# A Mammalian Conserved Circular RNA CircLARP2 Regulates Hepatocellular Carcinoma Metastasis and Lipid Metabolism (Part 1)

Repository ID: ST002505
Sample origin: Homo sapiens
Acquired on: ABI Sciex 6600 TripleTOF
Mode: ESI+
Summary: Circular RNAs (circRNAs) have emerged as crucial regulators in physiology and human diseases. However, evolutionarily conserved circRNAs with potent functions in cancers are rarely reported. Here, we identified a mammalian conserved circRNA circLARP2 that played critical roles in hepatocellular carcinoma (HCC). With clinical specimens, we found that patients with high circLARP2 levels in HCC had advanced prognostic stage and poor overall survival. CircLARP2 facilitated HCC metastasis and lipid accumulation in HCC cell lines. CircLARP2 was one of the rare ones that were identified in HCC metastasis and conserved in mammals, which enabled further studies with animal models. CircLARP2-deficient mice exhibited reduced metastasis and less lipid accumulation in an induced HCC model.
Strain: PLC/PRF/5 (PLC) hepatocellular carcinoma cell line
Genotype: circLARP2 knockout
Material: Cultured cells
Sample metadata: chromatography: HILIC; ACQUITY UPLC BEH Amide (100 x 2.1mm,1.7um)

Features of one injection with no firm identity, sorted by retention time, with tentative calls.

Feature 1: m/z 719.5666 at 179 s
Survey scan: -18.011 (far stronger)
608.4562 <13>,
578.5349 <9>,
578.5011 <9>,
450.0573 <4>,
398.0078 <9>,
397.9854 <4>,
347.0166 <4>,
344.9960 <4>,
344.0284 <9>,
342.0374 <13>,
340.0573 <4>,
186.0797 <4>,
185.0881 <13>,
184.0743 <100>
C39H80N2O7P+; most likely C39H79N2O7P as [M+H]+. No structure assigned. This scan alone may not settle the call. Estimated probability 0.85.

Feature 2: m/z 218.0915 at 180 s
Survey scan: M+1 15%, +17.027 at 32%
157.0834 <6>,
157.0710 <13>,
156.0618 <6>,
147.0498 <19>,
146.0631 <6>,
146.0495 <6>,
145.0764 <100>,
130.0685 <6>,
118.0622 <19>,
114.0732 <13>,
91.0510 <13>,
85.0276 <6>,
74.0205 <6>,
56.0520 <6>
Best ion formula, uncertain: C11H12N3O2+. The call may need more than this one scan. Estimated probability 0.70.
Annotated peaks: 85.0276 = C4H5O2+ | 91.0510 = C2H7N2O2+ | 145.0764 = C9H9N2+

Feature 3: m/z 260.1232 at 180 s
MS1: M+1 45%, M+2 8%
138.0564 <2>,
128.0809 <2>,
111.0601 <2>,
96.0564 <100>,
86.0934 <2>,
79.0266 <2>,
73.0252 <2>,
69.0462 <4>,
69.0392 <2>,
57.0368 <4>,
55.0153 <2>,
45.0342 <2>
No confident formula. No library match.

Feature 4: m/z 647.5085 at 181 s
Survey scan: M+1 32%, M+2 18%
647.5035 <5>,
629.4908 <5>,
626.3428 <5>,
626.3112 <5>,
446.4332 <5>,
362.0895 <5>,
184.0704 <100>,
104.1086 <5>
Best ion formula, uncertain: C35H72N2O6P+.

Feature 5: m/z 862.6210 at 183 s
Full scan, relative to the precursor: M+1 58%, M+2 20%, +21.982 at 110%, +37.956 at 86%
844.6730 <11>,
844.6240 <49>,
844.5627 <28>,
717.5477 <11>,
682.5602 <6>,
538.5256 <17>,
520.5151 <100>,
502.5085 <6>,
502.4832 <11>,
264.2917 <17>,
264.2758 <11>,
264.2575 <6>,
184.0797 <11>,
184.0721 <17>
Ion formula C46H88NO13+; adduct and structure open.

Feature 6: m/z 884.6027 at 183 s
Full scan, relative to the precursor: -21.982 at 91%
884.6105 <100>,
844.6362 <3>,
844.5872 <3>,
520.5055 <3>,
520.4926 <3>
Likely the lipid Hex2Cer 34:1;O2 (C46H87NO13, [M+Na]+). Another ion of the same compound would help confirm this. Estimated probability 0.71.

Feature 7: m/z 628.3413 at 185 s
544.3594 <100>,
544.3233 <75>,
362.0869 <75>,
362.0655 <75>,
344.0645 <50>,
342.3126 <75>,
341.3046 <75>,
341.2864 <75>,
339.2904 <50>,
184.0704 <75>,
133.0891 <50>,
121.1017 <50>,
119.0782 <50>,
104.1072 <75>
Low-mass fragments fit 121.1017 C9H13+, 104.1072 C5H14NO+. No confident formula. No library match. The spectrum may be mixed.

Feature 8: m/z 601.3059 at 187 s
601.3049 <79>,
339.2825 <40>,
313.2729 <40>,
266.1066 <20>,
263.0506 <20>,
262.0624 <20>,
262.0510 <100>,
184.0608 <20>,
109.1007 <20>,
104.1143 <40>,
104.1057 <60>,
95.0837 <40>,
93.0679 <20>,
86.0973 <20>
Low-mass fragments fit 109.1007 C8H13+, 104.1057 C5H14NO+, 86.0973 C5H12N+. No confident formula. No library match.

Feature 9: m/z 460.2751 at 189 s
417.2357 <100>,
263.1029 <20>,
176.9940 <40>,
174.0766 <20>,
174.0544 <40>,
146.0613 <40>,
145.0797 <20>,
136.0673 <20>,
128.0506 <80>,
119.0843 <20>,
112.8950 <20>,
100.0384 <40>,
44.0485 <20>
Best ion formula, uncertain: C21H44NNaO6P+. Another ion of the same compound would help confirm this.

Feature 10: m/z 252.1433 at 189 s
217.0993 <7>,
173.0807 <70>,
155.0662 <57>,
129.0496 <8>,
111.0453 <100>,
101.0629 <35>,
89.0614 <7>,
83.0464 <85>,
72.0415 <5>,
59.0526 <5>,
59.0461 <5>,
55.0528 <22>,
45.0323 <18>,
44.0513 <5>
Ion formula C10H22NO6+; adduct and structure open. Another ion of the same compound would help confirm this. The spectrum may be mixed.

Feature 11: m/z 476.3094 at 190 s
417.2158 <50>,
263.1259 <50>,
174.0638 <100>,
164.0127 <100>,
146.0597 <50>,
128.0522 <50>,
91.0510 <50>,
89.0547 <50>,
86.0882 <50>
Best ion formula, uncertain: C26H42N3O5+. Estimated probability 0.66.
Ranked candidates for C26H41N3O5 [M+H]+: CC(C)CC(C=O)NC(=O)C(CC(C)C)NC(=O)C(CC(C)C)NC(=O)OCc1ccccc1, p=0.50 | not listed, p=0.50
Annotated peaks: 91.0510 = C2H7N2O2+ | 146.0597 = C9H8NO+

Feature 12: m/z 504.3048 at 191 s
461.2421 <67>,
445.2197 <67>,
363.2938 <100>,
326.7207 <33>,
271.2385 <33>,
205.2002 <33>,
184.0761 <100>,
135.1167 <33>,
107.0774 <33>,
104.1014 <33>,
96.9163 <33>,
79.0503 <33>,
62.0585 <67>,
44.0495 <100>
C25H47NO7P+; most likely C25H46NO7P as [M+H]+. No structure assigned. Much of the strong signal is not assigned to this ion.

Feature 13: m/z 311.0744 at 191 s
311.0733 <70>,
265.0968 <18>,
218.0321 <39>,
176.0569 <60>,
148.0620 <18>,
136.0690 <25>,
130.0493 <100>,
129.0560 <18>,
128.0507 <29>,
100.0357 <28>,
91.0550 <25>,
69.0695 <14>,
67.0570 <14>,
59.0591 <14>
Low-mass fragments fit 130.0493 C5H8NO3+, 91.0550 C7H7+, 69.0695 C5H9+, 59.0591 C2H7N2+. No confident formula. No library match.

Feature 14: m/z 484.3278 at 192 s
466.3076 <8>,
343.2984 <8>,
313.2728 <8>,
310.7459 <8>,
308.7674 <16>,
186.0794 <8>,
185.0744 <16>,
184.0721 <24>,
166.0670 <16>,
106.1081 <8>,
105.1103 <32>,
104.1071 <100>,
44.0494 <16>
Low-mass fragments fit 104.1071 C5H14NO+, 44.0494 C2H6N+. No confident formula. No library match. The spectrum may be mixed.

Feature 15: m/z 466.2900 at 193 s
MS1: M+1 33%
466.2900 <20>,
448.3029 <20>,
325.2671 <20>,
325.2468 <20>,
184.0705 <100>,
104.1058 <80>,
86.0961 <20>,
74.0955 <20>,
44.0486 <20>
Ion formula C22H45NO7P+; adduct and structure open. Estimated probability 1.00.
Annotated peaks: 44.0486 = C2H6N+ | 74.0955 = C4H12N+ | 86.0961 = C5H12N+ | 104.1058 = C5H14NO+ | 466.2900 = C22H45NO7P+ precursor

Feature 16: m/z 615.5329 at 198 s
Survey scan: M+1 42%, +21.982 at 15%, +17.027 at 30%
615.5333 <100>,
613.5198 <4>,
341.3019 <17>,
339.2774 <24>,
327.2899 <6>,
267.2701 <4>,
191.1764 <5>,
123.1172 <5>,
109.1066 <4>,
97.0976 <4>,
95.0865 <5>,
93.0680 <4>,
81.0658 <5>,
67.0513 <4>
Low-mass fragments fit 123.1172 C9H15+, 95.0865 C7H11+. No confident formula. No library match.

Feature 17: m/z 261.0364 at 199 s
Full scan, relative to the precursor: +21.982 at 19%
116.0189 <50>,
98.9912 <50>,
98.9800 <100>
Best ion formula, uncertain: C6H14O9P+. Much of the strong signal is not assigned to this ion.

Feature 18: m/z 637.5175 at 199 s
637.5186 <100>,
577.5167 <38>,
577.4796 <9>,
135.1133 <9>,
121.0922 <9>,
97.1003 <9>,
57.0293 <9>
Best ion formula, uncertain: C42H69O4+.

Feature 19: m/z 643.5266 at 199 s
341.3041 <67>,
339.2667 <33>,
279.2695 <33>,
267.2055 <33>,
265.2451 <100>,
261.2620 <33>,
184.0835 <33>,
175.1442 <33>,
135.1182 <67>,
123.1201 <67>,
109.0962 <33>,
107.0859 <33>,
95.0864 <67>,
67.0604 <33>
Best ion formula, uncertain: C41H71O5+.

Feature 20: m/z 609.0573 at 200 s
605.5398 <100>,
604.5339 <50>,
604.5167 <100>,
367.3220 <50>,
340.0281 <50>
Reads as inorganic or metal-containing ion. Estimated probability 0.65.

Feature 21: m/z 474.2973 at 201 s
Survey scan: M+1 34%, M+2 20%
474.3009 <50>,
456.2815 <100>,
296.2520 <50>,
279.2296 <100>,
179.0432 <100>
Best ion formula, uncertain: C24H45NO6P+. Another ion of the same compound would help confirm this.

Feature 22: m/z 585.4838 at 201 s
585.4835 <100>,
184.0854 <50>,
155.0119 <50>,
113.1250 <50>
Best ion formula, uncertain: C36H66NaO4+. Another ion of the same compound would help confirm this. The spectrum may be mixed.

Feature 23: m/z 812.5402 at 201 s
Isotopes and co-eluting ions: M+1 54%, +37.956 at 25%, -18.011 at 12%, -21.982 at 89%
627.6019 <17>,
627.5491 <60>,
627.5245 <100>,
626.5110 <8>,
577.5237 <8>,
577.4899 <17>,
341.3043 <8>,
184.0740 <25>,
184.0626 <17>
Likely the lipid PS 38:4 (C44H78NO10P, [M+H]+). Estimated probability 0.80.
Annotated peaks: 341.3043 = C21H41O3+ | 627.6019 = C43H79O2+

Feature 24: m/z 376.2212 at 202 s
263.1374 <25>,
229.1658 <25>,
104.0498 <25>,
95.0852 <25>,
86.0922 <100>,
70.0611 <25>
Low-mass fragments fit 104.0498 C7H6N+, 95.0852 C7H11+. No confident formula. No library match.

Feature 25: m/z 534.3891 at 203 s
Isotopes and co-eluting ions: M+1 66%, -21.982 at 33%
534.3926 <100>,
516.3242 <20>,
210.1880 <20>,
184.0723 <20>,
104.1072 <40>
Tentatively the lipid LPC O-20:2 (C28H56NO6P, [M+H]+). Estimated probability 0.53.
Annotated peaks: 104.1072 = C5H14NO+ | 184.0723 = C5H15NO4P+ | 534.3926 = C28H57NO6P+ precursor

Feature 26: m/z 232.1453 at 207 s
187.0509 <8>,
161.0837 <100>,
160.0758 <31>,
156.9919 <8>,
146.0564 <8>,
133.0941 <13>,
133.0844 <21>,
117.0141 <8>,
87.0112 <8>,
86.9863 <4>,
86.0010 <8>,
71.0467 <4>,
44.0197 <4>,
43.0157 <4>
Formula candidates: C13H18N3O+, score 0.10. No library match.

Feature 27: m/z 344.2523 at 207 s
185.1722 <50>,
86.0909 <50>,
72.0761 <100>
Ion formula C17H34N3O4+; adduct and structure open. This scan alone may not settle the call. Much of the strong signal is not assigned to this ion. The spectrum may be mixed.

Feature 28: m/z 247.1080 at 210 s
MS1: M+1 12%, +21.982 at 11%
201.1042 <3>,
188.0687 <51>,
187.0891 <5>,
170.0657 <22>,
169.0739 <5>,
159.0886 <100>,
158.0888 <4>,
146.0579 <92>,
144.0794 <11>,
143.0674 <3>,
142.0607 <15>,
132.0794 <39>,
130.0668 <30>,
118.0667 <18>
Ion formula C13H15N2O3+; adduct and structure open. Another ion of the same compound would help confirm this.

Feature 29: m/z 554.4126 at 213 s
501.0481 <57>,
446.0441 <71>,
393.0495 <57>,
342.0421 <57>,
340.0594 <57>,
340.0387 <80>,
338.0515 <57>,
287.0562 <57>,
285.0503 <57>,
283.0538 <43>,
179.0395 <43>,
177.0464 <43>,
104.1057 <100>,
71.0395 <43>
Low-mass fragments fit 104.1057 C5H14NO+. No confident formula. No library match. The spectrum may be mixed.
